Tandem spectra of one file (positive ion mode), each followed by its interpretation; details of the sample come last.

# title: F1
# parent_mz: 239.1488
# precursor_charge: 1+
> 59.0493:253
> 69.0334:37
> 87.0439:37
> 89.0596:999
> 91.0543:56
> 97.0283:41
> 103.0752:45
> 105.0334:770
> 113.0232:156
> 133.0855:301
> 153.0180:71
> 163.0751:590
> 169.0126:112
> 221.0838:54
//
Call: [M+H]+ of C10H22O6; best candidate, uncertain: pentaethylene glycol, OCCOCCOCCOCCOCCO. (p = 0.52). Eluted at 2.0 min.
Ranked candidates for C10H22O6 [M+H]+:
pentaethylene glycol, OCCOCCOCCOCCOCCO 0.52
not listed 0.48
Peaks:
m/z 59.0493 C3H7O+
m/z 89.0596 C4H9O2+
m/z 91.0543 C7H7+
m/z 97.0283 C5H5O2+
m/z 103.0752 C5H11O2+
m/z 105.0334 C7H5O+
m/z 113.0232 C5H5O3+
m/z 133.0855 C6H13O3+

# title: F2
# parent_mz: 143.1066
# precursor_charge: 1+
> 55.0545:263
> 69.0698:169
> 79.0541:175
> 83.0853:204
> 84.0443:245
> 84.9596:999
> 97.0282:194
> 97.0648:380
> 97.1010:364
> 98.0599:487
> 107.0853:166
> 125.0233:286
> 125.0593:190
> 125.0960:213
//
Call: C8H15O2+; most likely C8H14O2 as [M+H]+. No structure assigned. (p = 0.88). Eluted at 2.1 min.
Peaks:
m/z 55.0545 C4H7+
m/z 69.0698 C5H9+
m/z 79.0541 C6H7+
m/z 83.0853 C6H11+
m/z 97.0648 C6H9O+
m/z 97.1010 C7H13+
m/z 107.0853 C8H11+
m/z 125.0960 C8H13O+

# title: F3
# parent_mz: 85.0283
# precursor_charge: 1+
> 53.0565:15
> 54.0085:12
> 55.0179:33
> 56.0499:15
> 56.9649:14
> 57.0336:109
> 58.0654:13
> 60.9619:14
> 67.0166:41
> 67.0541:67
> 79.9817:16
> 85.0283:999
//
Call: Ion formula C4H5O2+; adduct and structure open. A better scan would help confirm this. Eluted at 2.0 min.

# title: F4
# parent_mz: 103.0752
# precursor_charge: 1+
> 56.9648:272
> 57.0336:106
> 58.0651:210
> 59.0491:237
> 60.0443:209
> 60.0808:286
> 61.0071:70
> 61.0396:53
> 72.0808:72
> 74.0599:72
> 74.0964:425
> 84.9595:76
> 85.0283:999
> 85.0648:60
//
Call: Best ion formula, uncertain: C5H11O2+. Eluted at 2.0 min.

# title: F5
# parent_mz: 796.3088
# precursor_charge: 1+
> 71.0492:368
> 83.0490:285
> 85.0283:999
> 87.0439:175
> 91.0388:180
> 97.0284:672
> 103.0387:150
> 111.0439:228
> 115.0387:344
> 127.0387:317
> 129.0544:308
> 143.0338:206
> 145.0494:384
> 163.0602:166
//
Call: C30H54NO23+; most likely C30H50O23 as [M+NH4]+. No structure assigned. Class: Organooxygen compounds. (p = 0.85). Eluted at 2.0 min.
Peaks:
m/z 71.0492 C4H7O+
m/z 83.0490 C5H7O+
m/z 85.0283 C4H5O2+
m/z 87.0439 C4H7O2+
m/z 91.0388 C3H7O3+
m/z 97.0284 C5H5O2+
m/z 103.0387 C4H7O3+
m/z 111.0439 C6H7O2+
m/z 115.0387 C5H7O3+
m/z 127.0387 C6H7O3+
m/z 129.0544 C6H9O3+
m/z 143.0338 C6H7O4+
m/z 145.0494 C6H9O4+
m/z 163.0602 C6H11O5+

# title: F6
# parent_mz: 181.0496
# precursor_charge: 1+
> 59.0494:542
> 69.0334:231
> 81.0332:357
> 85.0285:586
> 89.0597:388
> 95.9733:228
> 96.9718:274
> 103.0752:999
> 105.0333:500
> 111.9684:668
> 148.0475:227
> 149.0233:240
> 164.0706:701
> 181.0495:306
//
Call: Best ion formula, uncertain: C9H9O4+. Eluted at 2.0 min.

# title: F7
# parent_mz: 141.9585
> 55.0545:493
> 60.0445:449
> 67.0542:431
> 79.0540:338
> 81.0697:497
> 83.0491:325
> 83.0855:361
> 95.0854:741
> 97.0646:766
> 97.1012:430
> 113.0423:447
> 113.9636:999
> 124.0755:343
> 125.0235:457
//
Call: Reads as iron adduct ion (FeC3H4NO2+). A better scan would help confirm this. (p = 0.95). Eluted at 2.1 min.

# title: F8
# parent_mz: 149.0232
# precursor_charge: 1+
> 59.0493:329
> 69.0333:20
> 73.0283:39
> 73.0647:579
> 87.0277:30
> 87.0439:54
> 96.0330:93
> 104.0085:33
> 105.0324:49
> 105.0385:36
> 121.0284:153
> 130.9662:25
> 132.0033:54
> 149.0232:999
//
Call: Best ion formula, uncertain: C8H5O3+. A better scan would help confirm this. Eluted at 2.0 min.

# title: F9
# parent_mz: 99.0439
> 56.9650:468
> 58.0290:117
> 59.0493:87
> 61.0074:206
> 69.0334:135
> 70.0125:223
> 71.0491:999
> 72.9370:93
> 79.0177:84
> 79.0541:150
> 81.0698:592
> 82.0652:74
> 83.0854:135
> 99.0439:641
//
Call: Best ion formula, uncertain: C5H7O2+. A better scan would help confirm this. Eluted at 2.1 min.

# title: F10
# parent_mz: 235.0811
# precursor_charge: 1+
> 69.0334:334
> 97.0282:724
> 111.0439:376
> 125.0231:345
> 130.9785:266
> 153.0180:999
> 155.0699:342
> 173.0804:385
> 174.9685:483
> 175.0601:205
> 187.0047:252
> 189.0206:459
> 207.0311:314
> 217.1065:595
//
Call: C9H15O7+; most likely C9H14O7 as [M+H]+. No structure assigned. (p = 0.76). Eluted at 2.0 min.
Peaks:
m/z 69.0334 C4H5O+
m/z 97.0282 C5H5O2+
m/z 111.0439 C6H7O2+
m/z 125.0231 C6H5O3+
m/z 153.0180 C7H5O4+
m/z 155.0699 C8H11O3+
m/z 173.0804 C8H13O4+
m/z 175.0601 C7H11O5+

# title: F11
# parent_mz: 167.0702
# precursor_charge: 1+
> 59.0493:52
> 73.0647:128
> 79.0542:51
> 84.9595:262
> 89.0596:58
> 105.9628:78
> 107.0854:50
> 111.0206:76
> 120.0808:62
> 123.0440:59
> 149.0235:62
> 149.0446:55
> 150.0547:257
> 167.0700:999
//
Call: By mass alone: 123.0440 C7H7O2+, 107.0854 C8H11+, 89.0596 C4H9O2+, 79.0542 C6H7+, 73.0647 C4H9O+, 59.0493 C3H7O+. No confident formula. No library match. Eluted at 2.0 min.

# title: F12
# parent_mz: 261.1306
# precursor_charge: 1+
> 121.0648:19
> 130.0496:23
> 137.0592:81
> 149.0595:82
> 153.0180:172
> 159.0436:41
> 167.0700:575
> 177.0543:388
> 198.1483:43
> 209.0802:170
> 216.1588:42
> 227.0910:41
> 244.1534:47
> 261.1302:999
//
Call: Ion formula C10H22NaO6+; adduct and structure open. Another ion of the same compound would help confirm this. Eluted at 2.0 min.

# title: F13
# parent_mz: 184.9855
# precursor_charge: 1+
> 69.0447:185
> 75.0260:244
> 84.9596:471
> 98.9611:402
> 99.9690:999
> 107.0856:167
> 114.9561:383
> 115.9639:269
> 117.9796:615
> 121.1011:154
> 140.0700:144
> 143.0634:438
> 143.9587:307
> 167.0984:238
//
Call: Likely inorganic or metal-containing ion. (p = 0.80). Eluted at 2.1 min.

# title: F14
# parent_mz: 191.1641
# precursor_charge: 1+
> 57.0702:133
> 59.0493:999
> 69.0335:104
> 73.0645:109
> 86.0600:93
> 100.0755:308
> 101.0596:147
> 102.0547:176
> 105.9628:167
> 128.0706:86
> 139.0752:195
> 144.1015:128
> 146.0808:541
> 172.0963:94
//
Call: Best ion formula, uncertain: C10H23O3+. Much of the strong signal is not assigned to this ion. Eluted at 1.9 min.

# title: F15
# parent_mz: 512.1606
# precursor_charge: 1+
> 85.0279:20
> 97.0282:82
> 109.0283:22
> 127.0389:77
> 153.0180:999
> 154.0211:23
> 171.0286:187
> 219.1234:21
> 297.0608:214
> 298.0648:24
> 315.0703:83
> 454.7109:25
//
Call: [M+NH4]+ of C19H26O15; a weak lead is 6-O-Galloylsucrose, O=C(OCC1OC(OC2(CO)OC(CO)C(O)C2O)C(O)C(O)C1O)c1cc(O)c(O)c(O)c1 or something close to it. (p = 0.53). Eluted at 2.1 min.
Ranked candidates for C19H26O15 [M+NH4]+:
6-O-Galloylsucrose, O=C(OCC1OC(OC2(CO)OC(CO)C(O)C2O)C(O)C(O)C1O)c1cc(O)c(O)c(O)c1 0.25
6a(2)-O-Galloylsucrose, O=C(OCC1OC(CO)(OC2OC(CO)C(O)C(O)C2O)C(O)C1O)c1cc(O)c(O)c(O)c1 0.08
not listed 0.67
Peaks:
m/z 97.0282 C5H5O2+
m/z 127.0389 C6H7O3+
m/z 153.0180 C7H5O4+
m/z 171.0286 C7H7O5+
m/z 315.0703 C13H15O9+

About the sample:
The study covers: Aspergillaceae sp., Meruliaceae sp.
Mass spectrometer: Q Exactive Plus
Material: unwetted wood shavings
Extract: 50/50 methanol/water
Study: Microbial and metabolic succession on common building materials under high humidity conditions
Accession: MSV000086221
